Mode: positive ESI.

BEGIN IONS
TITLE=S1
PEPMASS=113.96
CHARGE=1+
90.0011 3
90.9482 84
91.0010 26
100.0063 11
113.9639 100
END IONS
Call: Likely inorganic or metal-containing ion. A better scan would help confirm this. Estimated probability 0.76. Elutes at 713 s.

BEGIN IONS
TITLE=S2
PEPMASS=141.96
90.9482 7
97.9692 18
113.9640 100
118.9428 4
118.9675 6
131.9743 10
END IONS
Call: Likely inorganic or metal-containing ion. Estimated probability 0.80. Elutes at 713 s.

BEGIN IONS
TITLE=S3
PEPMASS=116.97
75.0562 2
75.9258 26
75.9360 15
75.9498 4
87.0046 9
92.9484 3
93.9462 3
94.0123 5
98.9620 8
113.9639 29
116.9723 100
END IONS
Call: Likely inorganic or metal-containing ion. Estimated probability 0.80. Elutes at 713 s.

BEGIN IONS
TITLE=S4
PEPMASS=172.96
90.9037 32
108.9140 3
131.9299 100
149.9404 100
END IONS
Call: Likely inorganic or metal-containing ion. Estimated probability 0.80. Elutes at 715 s.

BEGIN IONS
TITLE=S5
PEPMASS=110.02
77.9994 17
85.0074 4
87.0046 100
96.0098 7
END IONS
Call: Likely magnesium adduct ion: MgC2H4N3O+. Estimated probability 0.92. Elutes at 713 s.

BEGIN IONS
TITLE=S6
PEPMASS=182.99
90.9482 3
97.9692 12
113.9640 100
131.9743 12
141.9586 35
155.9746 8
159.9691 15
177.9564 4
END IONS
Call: Likely inorganic or metal-containing ion. Estimated probability 0.80. Elutes at 713 s.

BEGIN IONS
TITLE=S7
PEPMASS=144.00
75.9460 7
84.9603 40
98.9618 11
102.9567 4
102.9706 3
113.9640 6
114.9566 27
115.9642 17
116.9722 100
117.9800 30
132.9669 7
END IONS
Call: Likely inorganic or metal-containing ion. Estimated probability 0.80. Elutes at 717 s.

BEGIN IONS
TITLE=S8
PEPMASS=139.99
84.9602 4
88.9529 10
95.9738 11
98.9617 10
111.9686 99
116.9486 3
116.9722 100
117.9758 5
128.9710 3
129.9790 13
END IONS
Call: Likely inorganic or metal-containing ion. Estimated probability 0.80. Elutes at 715 s.

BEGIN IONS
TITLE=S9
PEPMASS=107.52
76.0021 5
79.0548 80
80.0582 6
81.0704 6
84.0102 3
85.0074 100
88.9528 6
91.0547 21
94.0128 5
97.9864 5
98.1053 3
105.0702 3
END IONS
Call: Unassigned. Elutes at 717 s.

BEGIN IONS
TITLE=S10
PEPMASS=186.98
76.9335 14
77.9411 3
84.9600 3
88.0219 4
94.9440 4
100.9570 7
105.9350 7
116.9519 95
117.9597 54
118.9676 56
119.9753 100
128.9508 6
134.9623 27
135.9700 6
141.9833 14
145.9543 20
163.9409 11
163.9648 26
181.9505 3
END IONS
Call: Likely inorganic or metal-containing ion. Estimated probability 0.80. Elutes at 715 s.

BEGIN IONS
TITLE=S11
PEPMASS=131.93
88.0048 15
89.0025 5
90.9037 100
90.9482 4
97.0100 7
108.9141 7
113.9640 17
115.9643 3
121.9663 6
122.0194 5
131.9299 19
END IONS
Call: Likely inorganic or metal-containing ion. Estimated probability 0.80. Elutes at 716 s.

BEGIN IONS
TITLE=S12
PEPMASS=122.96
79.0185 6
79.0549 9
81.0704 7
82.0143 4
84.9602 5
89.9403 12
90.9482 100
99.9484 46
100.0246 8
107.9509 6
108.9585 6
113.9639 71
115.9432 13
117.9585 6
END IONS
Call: Likely inorganic or metal-containing ion. Estimated probability 0.80. Elutes at 716 s.

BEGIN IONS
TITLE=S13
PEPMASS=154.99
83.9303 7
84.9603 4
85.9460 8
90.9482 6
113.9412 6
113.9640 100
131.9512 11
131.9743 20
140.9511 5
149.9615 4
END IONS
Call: Likely inorganic or metal-containing ion. Estimated probability 0.80. Elutes at 714 s.

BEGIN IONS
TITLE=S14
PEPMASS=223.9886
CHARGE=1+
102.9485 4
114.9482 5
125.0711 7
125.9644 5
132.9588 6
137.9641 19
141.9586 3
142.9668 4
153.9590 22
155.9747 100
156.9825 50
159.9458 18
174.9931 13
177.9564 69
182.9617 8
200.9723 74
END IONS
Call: Likely inorganic or metal-containing ion. Estimated probability 0.80. Elutes at 713 s.

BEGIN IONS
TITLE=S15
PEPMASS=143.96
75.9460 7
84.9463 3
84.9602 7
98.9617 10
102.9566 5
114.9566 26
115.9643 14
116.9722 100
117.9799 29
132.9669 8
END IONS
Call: Likely inorganic or metal-containing ion. Estimated probability 0.80. Elutes at 714 s.

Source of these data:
Mass spectrometer: Q Exactive
Study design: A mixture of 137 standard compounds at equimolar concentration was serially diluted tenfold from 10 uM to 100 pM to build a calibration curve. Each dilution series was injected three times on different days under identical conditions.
Sample: dose: 1 nM; material: mixture of 137 standard compounds; run type: standard; method: Q Exactive
Project: 137 Standarts QE No Background
Keywords: Calibration Curve, 137 Standards
